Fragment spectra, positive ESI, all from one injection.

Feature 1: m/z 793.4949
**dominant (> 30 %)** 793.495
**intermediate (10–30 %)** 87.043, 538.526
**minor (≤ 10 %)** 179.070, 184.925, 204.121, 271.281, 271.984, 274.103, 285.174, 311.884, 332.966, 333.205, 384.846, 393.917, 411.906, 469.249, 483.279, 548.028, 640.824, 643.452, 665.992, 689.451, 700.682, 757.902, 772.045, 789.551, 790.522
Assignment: Tentative composition C42H75NaO10P+. This ion alone may not settle the call. RT 393 s.

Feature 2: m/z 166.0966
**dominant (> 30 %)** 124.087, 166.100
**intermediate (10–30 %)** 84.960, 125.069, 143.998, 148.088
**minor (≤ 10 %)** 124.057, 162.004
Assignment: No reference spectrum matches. Formula candidates: C8H12N3O+ 0.45. Mass differences fit C2H2O to 124.087. RT 358 s.

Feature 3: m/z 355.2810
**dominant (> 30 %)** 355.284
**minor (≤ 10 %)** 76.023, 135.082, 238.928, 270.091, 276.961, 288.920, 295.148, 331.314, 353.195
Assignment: Tentative composition C19H40NaO4+. This ion alone may not settle the call. RT 393 s.

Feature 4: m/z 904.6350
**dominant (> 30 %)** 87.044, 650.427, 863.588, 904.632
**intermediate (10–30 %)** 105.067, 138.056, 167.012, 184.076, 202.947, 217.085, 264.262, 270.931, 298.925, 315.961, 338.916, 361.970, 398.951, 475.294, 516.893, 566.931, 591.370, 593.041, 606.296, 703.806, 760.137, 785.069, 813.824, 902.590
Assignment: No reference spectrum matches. Formula: undetermined. By mass alone: 138.056 C7H8NO2+, 87.044 C4H7O2+. RT 416 s.

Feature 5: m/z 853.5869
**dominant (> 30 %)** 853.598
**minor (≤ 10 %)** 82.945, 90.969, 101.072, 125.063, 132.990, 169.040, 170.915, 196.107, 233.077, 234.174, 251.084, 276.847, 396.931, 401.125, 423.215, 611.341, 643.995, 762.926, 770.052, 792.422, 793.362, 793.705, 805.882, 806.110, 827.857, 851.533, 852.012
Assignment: Ion formula C42H86NaO15+; adduct and structure open. This ion alone may not settle the call. RT 357 s.

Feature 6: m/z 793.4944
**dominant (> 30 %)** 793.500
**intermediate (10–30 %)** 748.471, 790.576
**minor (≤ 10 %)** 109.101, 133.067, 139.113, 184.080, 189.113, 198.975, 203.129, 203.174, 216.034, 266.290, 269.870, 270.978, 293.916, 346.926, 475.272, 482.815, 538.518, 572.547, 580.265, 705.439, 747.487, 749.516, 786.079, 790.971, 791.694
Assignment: Tentative composition C42H75NaO10P+. This ion alone may not settle the call. RT 391 s.

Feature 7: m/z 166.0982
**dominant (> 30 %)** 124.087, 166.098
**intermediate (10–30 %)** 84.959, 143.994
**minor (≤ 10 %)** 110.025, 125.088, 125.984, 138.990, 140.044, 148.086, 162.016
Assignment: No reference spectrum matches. Formula candidates: C8H12N3O+ 0.16. Mass differences fit C2H2O to 124.087. RT 368 s.

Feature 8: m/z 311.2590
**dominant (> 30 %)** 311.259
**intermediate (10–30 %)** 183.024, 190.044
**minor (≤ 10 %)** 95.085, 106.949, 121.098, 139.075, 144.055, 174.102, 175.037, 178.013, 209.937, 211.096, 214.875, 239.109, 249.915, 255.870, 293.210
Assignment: Tentative composition C19H35O3+. A better scan would help confirm this. RT 398 s.

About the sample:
MS platform: impact
This injection: method: C18 reverse phase, ESI positive, Maxis Impact HD; run type: blank
Dataset: Malawi Legume Study
